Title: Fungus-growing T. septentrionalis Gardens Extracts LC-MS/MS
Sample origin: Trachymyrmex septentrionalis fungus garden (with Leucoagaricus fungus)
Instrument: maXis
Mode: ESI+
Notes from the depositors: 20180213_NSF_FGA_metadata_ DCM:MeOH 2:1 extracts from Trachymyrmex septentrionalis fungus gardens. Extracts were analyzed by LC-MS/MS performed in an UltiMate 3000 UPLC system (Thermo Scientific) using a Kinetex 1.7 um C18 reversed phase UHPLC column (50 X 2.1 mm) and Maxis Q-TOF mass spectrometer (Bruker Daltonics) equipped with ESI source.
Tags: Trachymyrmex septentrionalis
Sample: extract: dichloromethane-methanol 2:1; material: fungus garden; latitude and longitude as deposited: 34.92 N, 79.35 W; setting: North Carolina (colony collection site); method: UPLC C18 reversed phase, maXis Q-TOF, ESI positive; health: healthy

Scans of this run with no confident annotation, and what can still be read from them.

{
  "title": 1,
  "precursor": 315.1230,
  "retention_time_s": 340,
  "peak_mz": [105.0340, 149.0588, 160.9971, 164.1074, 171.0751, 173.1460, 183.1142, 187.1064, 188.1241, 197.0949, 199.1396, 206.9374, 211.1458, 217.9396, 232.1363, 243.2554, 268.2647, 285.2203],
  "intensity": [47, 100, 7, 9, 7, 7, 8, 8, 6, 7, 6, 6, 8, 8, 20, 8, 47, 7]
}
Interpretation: Likely Diethylene glycol dibenzoate, O=C(OCCOCCOC(=O)c1ccccc1)c1ccccc1 or a close isomer (C18H18O5, [M+H]+). (p = 0.74).
Candidates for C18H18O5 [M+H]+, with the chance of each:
Diethylene glycol dibenzoate, O=C(OCCOCCOC(=O)c1ccccc1)c1ccccc1: 0.43
other: 0.57
Assigned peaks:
197.0949: C14H13O+
149.0588: C9H9O2+
105.0340: C7H5O+

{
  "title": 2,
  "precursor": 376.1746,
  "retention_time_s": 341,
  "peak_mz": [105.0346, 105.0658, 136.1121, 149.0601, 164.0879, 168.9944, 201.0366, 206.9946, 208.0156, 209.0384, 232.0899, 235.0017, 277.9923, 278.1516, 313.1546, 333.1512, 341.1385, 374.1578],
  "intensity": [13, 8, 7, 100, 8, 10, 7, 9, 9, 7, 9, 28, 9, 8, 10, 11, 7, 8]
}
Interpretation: Tentative composition C20H26NO6+. (p = 0.81).
Candidates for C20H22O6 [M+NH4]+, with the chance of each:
Triethylene glycol dibenzoate, O=C(OCCOCCOCCOC(=O)c1ccccc1)c1ccccc1: 0.36
other: 0.64
Assigned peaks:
341.1385: C20H21O5+
313.1546: C15H23NO6+•
149.0601: C9H9O2+
105.0346: C7H5O+

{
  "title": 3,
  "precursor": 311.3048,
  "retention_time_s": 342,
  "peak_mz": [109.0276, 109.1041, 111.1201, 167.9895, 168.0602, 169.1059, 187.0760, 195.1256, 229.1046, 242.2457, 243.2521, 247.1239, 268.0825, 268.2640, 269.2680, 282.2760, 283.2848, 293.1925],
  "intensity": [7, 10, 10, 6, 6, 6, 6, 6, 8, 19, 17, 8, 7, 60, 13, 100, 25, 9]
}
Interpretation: Tentative composition C19H39N2O+. Much of the strong signal is not assigned to this ion.

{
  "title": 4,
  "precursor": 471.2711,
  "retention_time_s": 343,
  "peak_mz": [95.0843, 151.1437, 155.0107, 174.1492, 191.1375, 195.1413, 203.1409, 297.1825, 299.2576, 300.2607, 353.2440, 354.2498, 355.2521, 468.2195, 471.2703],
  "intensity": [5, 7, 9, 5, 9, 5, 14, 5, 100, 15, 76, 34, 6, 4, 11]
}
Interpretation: Tentative composition C27H36N4NaO2+. Another ion of the same compound would help confirm this.

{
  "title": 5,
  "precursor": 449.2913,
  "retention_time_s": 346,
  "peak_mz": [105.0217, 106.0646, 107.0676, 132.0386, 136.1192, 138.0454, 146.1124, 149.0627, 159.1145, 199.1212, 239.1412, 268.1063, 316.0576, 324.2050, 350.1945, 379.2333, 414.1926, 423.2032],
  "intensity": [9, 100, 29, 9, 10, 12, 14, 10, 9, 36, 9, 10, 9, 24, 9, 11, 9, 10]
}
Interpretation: Likely O=C(Nc1ccc(Cc2ccc(NC(=O)NC3CCCCC3)cc2)cc1)NC1CCCCC1 (C27H36N4O2, [M+H]+). Class: Benzene and substituted derivatives. (p = 0.73).
Candidates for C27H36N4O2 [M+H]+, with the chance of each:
O=C(Nc1ccc(Cc2ccc(NC(=O)NC3CCCCC3)cc2)cc1)NC1CCCCC1: 0.73
other: 0.27
Assigned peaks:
324.2050: C20H26N3O+ (piece *Nc1ccc(Cc2ccc(NC(=O)NC3CCCCC3)cc2)cc1)
268.1063: C15H14N3O2+
138.0454: C11H6+•
106.0646: C7H8N+

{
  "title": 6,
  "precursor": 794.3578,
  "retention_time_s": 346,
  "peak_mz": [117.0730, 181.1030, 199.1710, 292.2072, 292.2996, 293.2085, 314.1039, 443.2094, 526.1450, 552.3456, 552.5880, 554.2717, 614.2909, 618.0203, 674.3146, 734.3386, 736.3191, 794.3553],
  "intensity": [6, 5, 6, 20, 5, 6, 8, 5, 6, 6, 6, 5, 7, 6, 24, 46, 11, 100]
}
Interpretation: Losses from the precursor: C2H4O2 to 734.3386. No formula scored well. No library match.

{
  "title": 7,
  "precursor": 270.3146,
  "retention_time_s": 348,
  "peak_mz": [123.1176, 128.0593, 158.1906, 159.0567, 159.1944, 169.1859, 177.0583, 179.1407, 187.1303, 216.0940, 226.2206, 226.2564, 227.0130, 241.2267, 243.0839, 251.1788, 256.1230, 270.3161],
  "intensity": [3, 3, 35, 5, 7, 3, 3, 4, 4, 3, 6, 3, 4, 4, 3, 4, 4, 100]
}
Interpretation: Tentative composition C18H40N+.

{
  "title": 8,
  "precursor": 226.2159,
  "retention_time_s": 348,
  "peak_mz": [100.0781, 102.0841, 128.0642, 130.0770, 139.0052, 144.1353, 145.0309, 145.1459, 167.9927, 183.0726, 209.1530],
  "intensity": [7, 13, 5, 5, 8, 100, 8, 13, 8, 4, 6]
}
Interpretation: Tentative composition C14H28NO+. This scan alone may not settle the call. Much of the strong signal is not assigned to this ion.

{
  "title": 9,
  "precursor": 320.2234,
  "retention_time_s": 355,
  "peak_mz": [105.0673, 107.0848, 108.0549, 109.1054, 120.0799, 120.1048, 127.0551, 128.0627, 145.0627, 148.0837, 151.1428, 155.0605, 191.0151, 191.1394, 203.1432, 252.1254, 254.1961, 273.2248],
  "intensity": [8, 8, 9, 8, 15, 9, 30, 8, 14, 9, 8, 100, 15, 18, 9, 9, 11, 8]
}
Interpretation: No formula scored well. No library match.

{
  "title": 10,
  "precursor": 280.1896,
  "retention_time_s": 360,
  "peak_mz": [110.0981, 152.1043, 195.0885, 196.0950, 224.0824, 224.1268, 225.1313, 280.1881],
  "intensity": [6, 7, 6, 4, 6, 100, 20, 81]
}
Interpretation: Losses from the precursor: C4H8 to 224.1268. Ranked ion formulas (unconfirmed): C16H26NO3+ (score 0.51, explains 41%). Top candidate: [M+H]+ of C16H25NO3. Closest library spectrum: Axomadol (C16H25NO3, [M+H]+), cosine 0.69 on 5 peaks; too weak to name it.

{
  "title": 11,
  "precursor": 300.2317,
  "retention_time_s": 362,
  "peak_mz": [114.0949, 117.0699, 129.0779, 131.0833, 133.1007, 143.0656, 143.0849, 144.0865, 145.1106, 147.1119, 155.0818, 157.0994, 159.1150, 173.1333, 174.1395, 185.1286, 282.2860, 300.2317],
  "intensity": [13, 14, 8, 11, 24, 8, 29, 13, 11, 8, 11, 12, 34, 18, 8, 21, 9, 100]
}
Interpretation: Composition C20H30NO+; not identified further.

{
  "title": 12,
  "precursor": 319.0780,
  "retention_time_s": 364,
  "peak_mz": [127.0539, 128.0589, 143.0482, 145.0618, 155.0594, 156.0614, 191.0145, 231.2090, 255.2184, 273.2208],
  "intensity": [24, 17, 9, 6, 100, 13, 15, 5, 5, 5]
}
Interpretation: C20H15O2S+; most likely C20H14O2S as [M+H]+. No structure assigned. Much of the strong signal is not assigned to this ion.

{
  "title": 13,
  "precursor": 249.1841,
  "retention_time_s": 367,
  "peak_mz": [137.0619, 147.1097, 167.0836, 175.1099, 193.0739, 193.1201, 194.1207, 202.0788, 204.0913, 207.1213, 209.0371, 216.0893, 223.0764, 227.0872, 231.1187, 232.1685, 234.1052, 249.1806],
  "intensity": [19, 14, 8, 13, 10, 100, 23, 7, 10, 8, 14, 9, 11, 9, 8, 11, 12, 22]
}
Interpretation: Composition C16H25O2+; not identified further. This scan alone may not settle the call. Much of the strong signal is not assigned to this ion.

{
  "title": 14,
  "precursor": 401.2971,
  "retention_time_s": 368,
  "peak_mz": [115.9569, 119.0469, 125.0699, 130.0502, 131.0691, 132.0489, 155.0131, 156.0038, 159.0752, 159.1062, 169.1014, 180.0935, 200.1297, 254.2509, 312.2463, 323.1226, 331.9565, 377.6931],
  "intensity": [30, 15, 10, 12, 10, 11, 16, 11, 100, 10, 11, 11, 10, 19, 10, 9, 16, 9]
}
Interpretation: Small ions: 169.1014 C13H13+, 130.0502 C5H8NO3+. No formula scored well. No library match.

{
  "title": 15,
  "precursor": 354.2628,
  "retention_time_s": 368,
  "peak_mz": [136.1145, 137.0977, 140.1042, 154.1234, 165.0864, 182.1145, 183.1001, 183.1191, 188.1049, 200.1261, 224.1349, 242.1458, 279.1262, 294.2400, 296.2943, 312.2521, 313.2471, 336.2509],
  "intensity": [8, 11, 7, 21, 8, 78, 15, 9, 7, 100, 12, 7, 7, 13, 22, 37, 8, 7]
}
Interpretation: Composition C20H36NO4+; not identified further. This scan alone may not settle the call.

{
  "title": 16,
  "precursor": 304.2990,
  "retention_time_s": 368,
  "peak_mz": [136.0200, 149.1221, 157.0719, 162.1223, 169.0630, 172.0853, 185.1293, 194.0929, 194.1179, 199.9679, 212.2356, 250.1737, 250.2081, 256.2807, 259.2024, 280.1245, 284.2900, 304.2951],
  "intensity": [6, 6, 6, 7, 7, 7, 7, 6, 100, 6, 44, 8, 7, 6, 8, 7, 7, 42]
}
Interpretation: Tentative composition C21H38N+. Much of the strong signal is not assigned to this ion.

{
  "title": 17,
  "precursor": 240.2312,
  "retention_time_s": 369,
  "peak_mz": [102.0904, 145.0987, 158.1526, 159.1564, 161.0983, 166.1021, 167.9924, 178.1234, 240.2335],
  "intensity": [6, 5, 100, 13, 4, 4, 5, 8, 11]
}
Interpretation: Tentative composition C15H30NO+. This scan alone may not settle the call.

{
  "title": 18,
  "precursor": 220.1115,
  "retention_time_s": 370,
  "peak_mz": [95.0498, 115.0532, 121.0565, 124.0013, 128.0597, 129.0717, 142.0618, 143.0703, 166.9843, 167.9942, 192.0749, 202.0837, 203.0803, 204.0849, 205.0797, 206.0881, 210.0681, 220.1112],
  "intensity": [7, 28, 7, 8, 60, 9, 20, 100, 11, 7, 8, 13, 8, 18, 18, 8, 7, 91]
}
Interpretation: Composition C16H14N+; not identified further. Much of the strong signal is not assigned to this ion.

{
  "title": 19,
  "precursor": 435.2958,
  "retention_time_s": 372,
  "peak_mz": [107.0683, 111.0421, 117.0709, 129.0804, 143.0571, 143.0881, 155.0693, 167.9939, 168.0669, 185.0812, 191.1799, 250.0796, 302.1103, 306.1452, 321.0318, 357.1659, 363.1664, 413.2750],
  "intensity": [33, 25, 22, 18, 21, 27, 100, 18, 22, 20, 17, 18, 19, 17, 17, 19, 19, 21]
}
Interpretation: Small ions: 117.0709 C9H9+. No formula scored well. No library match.

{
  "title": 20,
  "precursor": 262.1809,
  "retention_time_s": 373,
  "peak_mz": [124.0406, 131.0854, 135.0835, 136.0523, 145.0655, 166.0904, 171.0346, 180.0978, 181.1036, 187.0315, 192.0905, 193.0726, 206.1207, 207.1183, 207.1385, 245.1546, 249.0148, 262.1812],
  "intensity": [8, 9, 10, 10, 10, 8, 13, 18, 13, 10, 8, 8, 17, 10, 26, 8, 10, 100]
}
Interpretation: Losses from the precursor: NH3 to 245.1546. Small ions: 131.0854 C10H11+, 124.0406 C6H6NO2+. No formula scored well. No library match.

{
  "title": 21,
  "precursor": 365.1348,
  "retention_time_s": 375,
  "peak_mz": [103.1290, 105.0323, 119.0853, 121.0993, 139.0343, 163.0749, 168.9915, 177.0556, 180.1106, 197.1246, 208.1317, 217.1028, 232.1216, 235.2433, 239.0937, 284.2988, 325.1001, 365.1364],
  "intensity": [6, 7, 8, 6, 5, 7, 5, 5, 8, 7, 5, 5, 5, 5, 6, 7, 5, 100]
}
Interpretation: Tentative composition C20H22NaO5+.

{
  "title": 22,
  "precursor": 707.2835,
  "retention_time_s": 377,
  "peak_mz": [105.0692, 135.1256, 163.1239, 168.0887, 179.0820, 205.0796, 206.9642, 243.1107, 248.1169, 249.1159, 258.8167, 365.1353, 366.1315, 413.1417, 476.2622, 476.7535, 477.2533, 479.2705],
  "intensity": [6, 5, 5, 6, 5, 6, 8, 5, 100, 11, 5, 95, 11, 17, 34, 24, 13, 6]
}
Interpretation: No formula scored well. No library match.

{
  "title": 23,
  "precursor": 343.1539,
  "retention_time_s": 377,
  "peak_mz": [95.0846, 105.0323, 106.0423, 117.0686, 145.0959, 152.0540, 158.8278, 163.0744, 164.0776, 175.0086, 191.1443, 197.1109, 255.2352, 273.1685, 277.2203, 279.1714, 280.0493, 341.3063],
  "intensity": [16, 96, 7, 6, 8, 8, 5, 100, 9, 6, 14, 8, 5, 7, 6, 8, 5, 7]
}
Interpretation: Tentatively Di(propylene glycol) dibenzoate, CC(COCC(C)OC(=O)c1ccccc1)OC(=O)c1ccccc1 (C20H22O5, [M+H]+). Class: Benzene and substituted derivatives. This scan alone may not settle the call. (p = 0.57).
Candidates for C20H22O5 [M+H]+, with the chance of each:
Di(propylene glycol) dibenzoate, CC(COCC(C)OC(=O)c1ccccc1)OC(=O)c1ccccc1: 0.57
2-(2-benzoyloxypropoxy)propyl benzoate, CC(COC(=O)c1ccccc1)OCC(C)OC(=O)c1ccccc1: 0.10
3-(3-benzoyloxypropoxy)propyl benzoate, O=C(OCCCOCCCOC(=O)c1ccccc1)c1ccccc1: 0.09
2-(1-benzoyloxypropan-2-yloxy)propyl benzoate, CC(COC(=O)c1ccccc1)OC(C)COC(=O)c1ccccc1: 0.08
other: 0.16
Assigned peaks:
191.1443: C13H19O+
163.0744: C10H11O2+
105.0323: C7H5O+
95.0846: C7H11+

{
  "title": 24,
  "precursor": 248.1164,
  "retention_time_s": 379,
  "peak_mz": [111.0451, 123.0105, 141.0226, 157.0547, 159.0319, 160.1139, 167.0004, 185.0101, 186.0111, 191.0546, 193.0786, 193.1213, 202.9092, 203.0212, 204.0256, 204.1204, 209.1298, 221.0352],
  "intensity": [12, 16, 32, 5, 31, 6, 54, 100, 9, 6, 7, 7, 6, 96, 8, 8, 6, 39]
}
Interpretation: Reads as metal adduct ion. (p = 0.53)

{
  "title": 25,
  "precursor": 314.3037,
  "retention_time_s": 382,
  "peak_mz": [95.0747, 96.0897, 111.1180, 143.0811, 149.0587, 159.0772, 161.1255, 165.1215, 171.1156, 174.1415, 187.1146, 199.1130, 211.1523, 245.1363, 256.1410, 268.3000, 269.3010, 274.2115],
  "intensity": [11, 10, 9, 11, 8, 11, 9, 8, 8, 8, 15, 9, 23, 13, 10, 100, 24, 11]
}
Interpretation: Tentative composition C19H40NO2+. Much of the strong signal is not assigned to this ion.
